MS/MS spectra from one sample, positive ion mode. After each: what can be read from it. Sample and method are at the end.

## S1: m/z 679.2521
163.0729; 5 (C8H12NaO2+) / 209.1151; 5 / 263.2362; 12 (C18H31O+) / 337.1051; 73 / 338.1039; 6 / 365.1367; 100 / 365.2720; 7 / 366.1418; 18 / 367.1474; 6 / 677.3917; 6
Annotation?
Tentative composition C38H40NaO10+. Another ion of the same compound would help confirm this. (p = 0.53). RT = 5.7 min

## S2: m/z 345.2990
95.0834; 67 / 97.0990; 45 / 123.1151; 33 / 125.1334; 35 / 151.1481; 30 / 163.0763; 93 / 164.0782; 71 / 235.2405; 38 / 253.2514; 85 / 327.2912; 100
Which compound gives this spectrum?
Tentative composition C20H41O4+. Some main peaks are unassigned, so the spectrum may be mixed. RT = 7.5 min

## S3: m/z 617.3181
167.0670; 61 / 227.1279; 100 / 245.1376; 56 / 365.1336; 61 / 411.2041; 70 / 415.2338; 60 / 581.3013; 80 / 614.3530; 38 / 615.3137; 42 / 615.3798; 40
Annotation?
Unknown. RT = 4.9 min

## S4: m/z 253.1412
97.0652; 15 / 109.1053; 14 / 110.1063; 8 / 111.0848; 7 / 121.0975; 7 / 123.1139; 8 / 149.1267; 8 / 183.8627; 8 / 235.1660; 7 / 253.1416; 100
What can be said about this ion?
Tentatively Dodecanedioic acid, O=C(O)CCCCCCCCCCC(=O)O or a related isomer (C12H22O4, [M+Na]+). RT = 5.7 min

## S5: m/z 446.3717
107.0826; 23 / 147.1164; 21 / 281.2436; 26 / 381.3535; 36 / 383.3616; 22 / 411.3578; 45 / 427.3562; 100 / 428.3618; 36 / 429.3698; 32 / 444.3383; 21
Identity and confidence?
Tentative composition C29H49O3+. The selected precursor is its M+1 isotope peak. RT = 8.4 min

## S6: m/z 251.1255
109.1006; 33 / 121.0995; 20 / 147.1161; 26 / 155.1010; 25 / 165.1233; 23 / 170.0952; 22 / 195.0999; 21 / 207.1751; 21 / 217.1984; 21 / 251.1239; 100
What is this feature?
A weak lead: FA 12:2;O2, C12H20O4, [M+Na]+. RT = 5.7 min

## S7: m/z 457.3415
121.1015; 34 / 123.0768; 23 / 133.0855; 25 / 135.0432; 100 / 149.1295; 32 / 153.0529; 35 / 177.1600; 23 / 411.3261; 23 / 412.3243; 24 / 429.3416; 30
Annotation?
Fragments with one fitting formula: 121.1015 C9H13+. RT = 7.1 min

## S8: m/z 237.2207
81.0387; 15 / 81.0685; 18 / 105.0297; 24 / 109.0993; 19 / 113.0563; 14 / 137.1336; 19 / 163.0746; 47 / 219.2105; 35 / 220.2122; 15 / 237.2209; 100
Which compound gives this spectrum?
Composition C16H29O+; not identified further. This scan alone may not settle the call. Some main peaks are unassigned, so the spectrum may be mixed. RT = 7.3 min

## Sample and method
Sample origin: Homo sapiens
Instrument: maXis
Preparation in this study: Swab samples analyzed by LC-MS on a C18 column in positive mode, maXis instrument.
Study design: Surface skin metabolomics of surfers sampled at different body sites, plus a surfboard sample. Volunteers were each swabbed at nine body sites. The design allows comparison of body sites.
Material: skin swab, eye
Method: C18 column, positive mode, maXis
Dataset: Surferbiome London
MassIVE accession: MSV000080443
